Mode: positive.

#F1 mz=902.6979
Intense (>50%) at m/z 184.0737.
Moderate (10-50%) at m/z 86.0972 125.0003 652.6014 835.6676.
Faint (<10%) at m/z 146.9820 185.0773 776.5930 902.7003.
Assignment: Ion C54H97NO7P+, likely [M+H]+ of C54H96NO7P; structure open. Confidence 0.86. Retention 852 s.
Peaks: 86.0972: C5H12N+; 125.0003: C2H6O4P+; 835.6676: C50H92O7P+ loss of C4H5N; 902.7003: C54H97NO7P+ (precursor)

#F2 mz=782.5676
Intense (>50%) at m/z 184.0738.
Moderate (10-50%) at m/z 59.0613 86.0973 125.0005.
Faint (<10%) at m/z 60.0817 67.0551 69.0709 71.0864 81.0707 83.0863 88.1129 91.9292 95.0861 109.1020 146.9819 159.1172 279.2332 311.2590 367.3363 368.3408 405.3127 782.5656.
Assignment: Tentative composition C44H81NO8P+. Likely class: Glycerophospholipids. Confidence 0.67. Retention 852 s.
Peaks: 69.0709: C5H9+; 81.0707: C6H9+; 83.0863: C6H11+; 86.0973: C5H12N+; 95.0861: C7H11+; 125.0005: C2H6O4P+; 159.1172: C12H15+; 367.3363: C27H43+; 782.5656: C44H81NO8P+ (precursor)

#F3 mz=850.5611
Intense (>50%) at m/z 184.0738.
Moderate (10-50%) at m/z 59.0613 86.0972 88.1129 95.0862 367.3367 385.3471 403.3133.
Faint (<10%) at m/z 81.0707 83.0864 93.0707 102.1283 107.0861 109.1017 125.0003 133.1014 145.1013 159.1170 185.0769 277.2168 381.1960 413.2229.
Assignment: Tentative composition C45H82NNaO10P+. Another ion of the same compound would help confirm this. Confidence 0.67. Retention 853 s.
Peaks: 81.0707: C6H9+; 83.0864: C6H11+; 86.0972: C5H12N+; 88.1129: C5H14N+; 93.0707: C7H9+; 95.0862: C7H11+; 102.1283: C6H16N+; 107.0861: C8H11+; 109.1017: C8H13+; 133.1014: C10H13+; 145.1013: C11H13+; 159.1170: C12H15+

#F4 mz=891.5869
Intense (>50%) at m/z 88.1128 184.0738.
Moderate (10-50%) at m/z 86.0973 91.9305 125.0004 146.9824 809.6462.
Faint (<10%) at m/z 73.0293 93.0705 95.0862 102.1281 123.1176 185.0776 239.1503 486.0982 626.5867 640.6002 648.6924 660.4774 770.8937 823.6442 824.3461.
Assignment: Low-mass fragments fit 95.0862 C7H11+, 93.0705 C7H9+, 88.1128 C5H14N+, 86.0973 C5H12N+. Retention 853 s.

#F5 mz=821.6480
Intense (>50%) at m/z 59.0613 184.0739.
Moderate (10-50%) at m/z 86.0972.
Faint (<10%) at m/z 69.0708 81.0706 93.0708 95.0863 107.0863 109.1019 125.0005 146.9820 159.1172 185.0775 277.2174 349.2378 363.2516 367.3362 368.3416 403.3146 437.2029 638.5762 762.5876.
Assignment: Ion C46H91N2NaO6P+, likely [M+Na]+ of C46H91N2O6P; structure open. A better scan would help confirm this. Confidence 0.80. Retention 854 s.
Peaks: 59.0613: C2H7N2+; 81.0706: C6H9+; 86.0972: C5H12N+; 95.0863: C7H11+

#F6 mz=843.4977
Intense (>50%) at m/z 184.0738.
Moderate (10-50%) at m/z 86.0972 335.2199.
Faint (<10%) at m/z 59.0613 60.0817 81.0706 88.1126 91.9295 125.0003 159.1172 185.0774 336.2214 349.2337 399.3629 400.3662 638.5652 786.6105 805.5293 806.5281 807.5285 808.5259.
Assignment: Low-mass fragments fit 86.0972 C5H12N+, 59.0613 C2H7N2+. Retention 854 s.

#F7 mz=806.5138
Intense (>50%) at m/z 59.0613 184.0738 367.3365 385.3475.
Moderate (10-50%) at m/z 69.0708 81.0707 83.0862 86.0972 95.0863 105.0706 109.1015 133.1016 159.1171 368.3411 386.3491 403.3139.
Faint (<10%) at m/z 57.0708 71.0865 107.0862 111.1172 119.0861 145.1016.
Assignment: Low-mass fragments fit 111.1172 C8H15+, 107.0862 C8H11+, 105.0706 C8H9+, 95.0863 C7H11+, 86.0972 C5H12N+, 83.0862 C6H11+, 81.0707 C6H9+, 71.0865 C5H11+, 69.0708 C5H9+, 59.0613 C2H7N2+, 57.0708 C4H9+. Retention 855 s.

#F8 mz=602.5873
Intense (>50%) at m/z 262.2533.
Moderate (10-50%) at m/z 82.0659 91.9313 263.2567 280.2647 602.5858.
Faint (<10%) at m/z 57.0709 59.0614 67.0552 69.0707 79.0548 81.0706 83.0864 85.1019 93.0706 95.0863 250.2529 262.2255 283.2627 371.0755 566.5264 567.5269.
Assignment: A weak lead: Cer 40:2;O2, C40H77NO3, [M+H-H2O]+. Confidence 0.63. Retention 855 s.
Peaks: 81.0706: C6H9+; 82.0659: C5H8N+; 95.0863: C7H11+; 250.2529: C17H32N+; 262.2533: C18H32N+; 280.2647: C18H34NO+; 602.5858: C40H76NO2+ (precursor)

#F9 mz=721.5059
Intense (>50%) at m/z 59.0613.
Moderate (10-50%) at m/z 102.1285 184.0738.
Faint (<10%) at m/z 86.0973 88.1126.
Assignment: Low-mass fragments fit 102.1285 C6H16N+, 59.0613 C2H7N2+. Retention 855 s.

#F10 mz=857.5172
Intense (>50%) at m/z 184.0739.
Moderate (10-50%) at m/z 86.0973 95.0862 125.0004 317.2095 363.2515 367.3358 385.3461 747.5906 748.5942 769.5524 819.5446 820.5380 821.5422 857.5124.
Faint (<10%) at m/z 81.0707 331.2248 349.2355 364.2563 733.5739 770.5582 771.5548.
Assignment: Precursor loses HCl to 821.5422. Low-mass fragments fit 95.0862 C7H11+, 86.0973 C5H12N+, 81.0707 C6H9+. Retention 856 s.

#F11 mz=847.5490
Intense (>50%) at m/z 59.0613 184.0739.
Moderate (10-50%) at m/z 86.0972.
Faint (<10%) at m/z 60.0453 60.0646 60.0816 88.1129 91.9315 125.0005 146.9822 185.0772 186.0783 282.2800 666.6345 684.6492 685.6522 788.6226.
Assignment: Low-mass fragments fit 86.0972 C5H12N+, 59.0613 C2H7N2+. Retention 856 s.

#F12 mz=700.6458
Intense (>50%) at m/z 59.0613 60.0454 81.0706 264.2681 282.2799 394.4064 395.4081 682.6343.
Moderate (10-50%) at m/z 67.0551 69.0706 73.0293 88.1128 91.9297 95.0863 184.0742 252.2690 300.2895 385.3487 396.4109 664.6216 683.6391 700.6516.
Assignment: Ion C42H86NO6+, likely [M+H]+ of C42H85NO6; structure open. Likely class: Sphingolipids. Confidence 0.89. Retention 856 s.
Peaks: 60.0454: C2H6NO+; 67.0551: C5H7+; 69.0706: C5H9+; 73.0293: C3H5O2+; 81.0706: C6H9+; 88.1128: C5H14N+; 95.0863: C7H11+; 252.2690: C17H34N+; 264.2681: C18H34N+; 282.2799: C18H36NO+; 300.2895: C18H38NO2+; 385.3487: C27H45O+; 394.4064: C26H52NO+; 664.6216: C42H82NO4+ loss of 2 H2O; 682.6343: C42H84NO5+ loss of H2O; 700.6516: C42H86NO6+ (precursor)

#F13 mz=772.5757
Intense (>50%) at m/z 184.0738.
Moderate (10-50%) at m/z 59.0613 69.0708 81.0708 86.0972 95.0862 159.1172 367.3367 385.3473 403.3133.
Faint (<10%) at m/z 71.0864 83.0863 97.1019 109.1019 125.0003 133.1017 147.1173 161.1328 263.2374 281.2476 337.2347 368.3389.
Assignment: Low-mass fragments fit 109.1019 C8H13+, 97.1019 C7H13+, 95.0862 C7H11+, 86.0972 C5H12N+, 83.0863 C6H11+, 81.0708 C6H9+, 71.0864 C5H11+, 69.0708 C5H9+, 59.0613 C2H7N2+. Retention 857 s.

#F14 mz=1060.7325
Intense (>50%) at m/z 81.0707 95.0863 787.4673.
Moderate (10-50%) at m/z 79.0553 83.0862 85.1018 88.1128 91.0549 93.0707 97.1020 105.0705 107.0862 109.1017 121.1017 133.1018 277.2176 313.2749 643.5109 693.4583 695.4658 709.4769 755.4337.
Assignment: Low-mass fragments fit 107.0862 C8H11+, 105.0705 C8H9+, 97.1020 C7H13+, 95.0863 C7H11+, 93.0707 C7H9+, 91.0549 C7H7+, 88.1128 C5H14N+, 85.1018 C6H13+, 83.0862 C6H11+, 81.0707 C6H9+, 79.0553 C6H7+. Retention 859 s.

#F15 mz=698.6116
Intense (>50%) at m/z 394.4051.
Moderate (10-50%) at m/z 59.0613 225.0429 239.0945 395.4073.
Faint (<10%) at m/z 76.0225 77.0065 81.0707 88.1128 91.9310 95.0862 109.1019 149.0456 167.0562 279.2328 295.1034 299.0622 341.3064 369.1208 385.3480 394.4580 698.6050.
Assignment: Low-mass fragments fit 109.1019 C8H13+, 95.0862 C7H11+, 88.1128 C5H14N+, 59.0613 C2H7N2+. Retention 859 s.

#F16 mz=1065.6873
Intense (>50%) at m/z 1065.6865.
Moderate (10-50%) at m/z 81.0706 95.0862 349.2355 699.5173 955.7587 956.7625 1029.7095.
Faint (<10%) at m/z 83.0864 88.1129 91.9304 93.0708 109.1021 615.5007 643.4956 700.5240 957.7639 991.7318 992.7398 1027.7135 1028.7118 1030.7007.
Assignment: Precursor loses HCl to 1029.7095. Low-mass fragments fit 109.1021 C8H13+, 95.0862 C7H11+, 93.0708 C7H9+, 88.1129 C5H14N+, 83.0864 C6H11+, 81.0706 C6H9+. Retention 860 s.

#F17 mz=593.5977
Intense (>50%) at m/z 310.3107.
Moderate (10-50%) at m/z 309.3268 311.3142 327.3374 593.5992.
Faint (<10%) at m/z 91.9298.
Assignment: Likely CCCCCCCCCCCCCCCCCC(=O)NCCNC(=O)CCCCCCCCCCCCCCCCC or a close isomer (C38H76N2O2, [M+H]+). Likely class: Fatty Acyls. Confidence 0.75. Retention 862 s.
Peaks: 309.3268: C20H41N2+; 310.3107: C20H40NO+; 327.3374: C20H43N2O+; 593.5992: C38H77N2O2+ (precursor)
Candidates for C38H76N2O2 [M+H]+, with the chance of each: CCCCCCCCCCCCCCCCCC(=O)NCCNC(=O)CCCCCCCCCCCCCCCCC (75%); not listed (25%)

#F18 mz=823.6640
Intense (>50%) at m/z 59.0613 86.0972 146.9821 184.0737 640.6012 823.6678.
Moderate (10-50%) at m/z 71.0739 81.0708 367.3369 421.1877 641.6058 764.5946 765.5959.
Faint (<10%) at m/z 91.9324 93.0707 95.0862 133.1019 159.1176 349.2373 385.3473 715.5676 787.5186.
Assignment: Tentative composition C46H93N2NaO6P+. Confidence 0.66. Retention 863 s.
Peaks: 59.0613: C2H7N2+; 81.0708: C6H9+; 86.0972: C5H12N+; 93.0707: C7H9+; 95.0862: C7H11+; 133.1019: C10H13+; 159.1176: C12H15+; 764.5946: C43H84NNaO6P+ loss of C3H9N; 823.6678: C46H93N2NaO6P+ (precursor)

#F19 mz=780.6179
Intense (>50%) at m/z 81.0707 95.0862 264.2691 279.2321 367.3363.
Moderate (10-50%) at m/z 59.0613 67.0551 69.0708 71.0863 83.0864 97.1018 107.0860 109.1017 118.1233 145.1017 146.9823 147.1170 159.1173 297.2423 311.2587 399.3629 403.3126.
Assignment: Tentative composition C47H83NNaO6+. Another ion of the same compound would help confirm this. Confidence 0.58. Retention 863 s.
Peaks: 67.0551: C5H7+; 69.0708: C5H9+; 71.0863: C5H11+; 81.0707: C6H9+; 83.0864: C6H11+; 95.0862: C7H11+; 97.1018: C7H13+; 107.0860: C8H11+; 109.1017: C8H13+; 118.1233: C6H16NO+; 145.1017: C11H13+; 147.1170: C11H15+; 159.1173: C12H15+

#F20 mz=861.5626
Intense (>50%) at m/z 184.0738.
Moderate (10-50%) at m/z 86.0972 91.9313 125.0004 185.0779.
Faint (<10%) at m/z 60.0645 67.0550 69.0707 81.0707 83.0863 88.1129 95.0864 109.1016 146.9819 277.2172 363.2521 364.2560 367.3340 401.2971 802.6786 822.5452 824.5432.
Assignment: Low-mass fragments fit 88.1129 C5H14N+, 86.0972 C5H12N+, 81.0707 C6H9+. Retention 863 s.

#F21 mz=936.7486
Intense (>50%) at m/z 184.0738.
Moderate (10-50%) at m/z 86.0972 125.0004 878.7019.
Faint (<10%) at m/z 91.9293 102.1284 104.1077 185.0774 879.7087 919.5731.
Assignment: Low-mass fragments fit 102.1284 C6H16N+, 86.0972 C5H12N+. Retention 864 s.

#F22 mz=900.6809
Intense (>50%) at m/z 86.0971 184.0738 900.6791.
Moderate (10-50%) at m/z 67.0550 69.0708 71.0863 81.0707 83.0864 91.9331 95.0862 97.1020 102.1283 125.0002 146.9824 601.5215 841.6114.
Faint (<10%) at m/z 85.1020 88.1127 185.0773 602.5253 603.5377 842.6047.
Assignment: Tentative composition C52H96NNaO7P+. Another ion of the same compound would help confirm this. Confidence 0.55. Retention 864 s.
Peaks: 67.0550: C5H7+; 69.0708: C5H9+; 71.0863: C5H11+; 81.0707: C6H9+; 83.0864: C6H11+; 85.1020: C6H13+; 86.0971: C5H12N+; 88.1127: C5H14N+; 95.0862: C7H11+; 97.1020: C7H13+; 102.1283: C6H16N+; 146.9824: C2H5NaO4P+; 841.6114: C49H87NaO7P+ loss of C3H9N; 842.6047: C48H86NNaO7P+ loss of C4H10; 900.6791: C52H96NNaO7P+ (precursor)

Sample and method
Source: Homo sapiens
Mass spectrometer: Q-Exactive
Preparation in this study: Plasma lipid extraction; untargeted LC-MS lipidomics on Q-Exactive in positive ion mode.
Method: positive mode LC-MS, Q-Exactive
Clinical group: normal control
Material: plasma
Project: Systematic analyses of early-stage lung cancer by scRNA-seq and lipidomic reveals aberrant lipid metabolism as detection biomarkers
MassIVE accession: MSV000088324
